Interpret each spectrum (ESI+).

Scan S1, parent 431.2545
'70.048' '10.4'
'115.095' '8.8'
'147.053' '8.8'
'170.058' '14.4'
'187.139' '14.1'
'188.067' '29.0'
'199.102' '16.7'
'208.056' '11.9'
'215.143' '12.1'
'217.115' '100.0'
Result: Tentative composition C24H35N2O5+. This scan alone may not settle the call. Some main peaks are unassigned, so the spectrum may be mixed. Retention 1.7 min.

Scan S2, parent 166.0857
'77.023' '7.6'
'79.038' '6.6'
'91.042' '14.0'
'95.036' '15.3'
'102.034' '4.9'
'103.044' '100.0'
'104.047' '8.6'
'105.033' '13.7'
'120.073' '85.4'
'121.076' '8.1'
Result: Tentative composition C9H12NO2+. This scan alone may not settle the call. Some main peaks are unassigned, so the spectrum may be mixed. Retention 0.7 min.

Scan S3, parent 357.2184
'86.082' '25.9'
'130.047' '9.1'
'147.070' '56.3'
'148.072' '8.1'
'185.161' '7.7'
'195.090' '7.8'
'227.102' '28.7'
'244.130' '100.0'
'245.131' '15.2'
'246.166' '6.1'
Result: C16H29N4O5+; most likely C16H28N4O5 as [M+H]+. No structure assigned. This scan alone may not settle the call. Retention 1.7 min.
Annotated peaks: m/z 227.102 C10H15N2O4+; m/z 244.130 C10H18N3O4+
Ranked candidates for C16H28N4O5 [M+H]+: Ile-Pro-Gln, CCC(C)C(N)C(=O)N1CCCC1C(=O)NC(CCC(N)=O)C(=O)O: 10%; Leu-Pro-Gln, CC(C)CC(N)C(=O)N1CCCC1C(=O)NC(CCC(N)=O)C(=O)O: 7%; something else: 83%

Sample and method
Organism: Pseudomonas aeruginosa
Instrument: microTOF LC
Run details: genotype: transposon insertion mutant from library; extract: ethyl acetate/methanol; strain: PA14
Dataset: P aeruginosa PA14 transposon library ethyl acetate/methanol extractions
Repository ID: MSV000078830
